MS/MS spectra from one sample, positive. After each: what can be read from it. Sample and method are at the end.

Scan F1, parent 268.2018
strong (>30%): 250.1911 [C14H24N3O+ loss of H2O] 268.2029 [C14H26N3O2+ (precursor)]
medium (5-30%): 81.0450 [C4H5N2+] 107.0604 [C6H7N2+] 124.0868 [C6H10N3+] 125.0710 [C6H9N2O+] 142.0973 [C6H12N3O+]
weak (<5%): 91.9109
Assignment: [M+H]+ of C14H25N3O2; best candidate, uncertain: CCCCCCCC(=O)NC(CO)Cc1cnc[nH]1. Likely class: Fatty Acyls. RT 3.1 min.
Candidates for C14H25N3O2 [M+H]+, with the chance of each: CCCCCCCC(=O)NC(CO)Cc1cnc[nH]1 0.63; something else 0.37

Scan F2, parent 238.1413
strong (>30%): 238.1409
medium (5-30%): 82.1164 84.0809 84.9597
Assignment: Tentative composition C11H21NNaO3+. A better scan would help confirm this. RT 3.5 min.

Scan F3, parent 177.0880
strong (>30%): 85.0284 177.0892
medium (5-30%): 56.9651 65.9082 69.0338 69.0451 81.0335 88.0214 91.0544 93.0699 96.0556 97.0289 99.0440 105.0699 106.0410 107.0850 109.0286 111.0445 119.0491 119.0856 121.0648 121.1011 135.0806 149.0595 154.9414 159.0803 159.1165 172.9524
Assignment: Tentative composition C7H9N6+. The call may need more than this one scan. RT 4.1 min.

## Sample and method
Sample origin: Homo sapiens
Acquired on: Q Exactive
Preparation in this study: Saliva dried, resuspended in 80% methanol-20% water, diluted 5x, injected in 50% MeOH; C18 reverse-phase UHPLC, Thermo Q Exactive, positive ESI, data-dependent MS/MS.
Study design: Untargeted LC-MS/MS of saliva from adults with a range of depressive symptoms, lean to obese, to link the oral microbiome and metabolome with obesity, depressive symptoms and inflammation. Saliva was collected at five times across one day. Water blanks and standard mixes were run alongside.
Extract: 80% methanol
Time: 19:00 h
Material: saliva
Title: SEED - Saliva Dataset
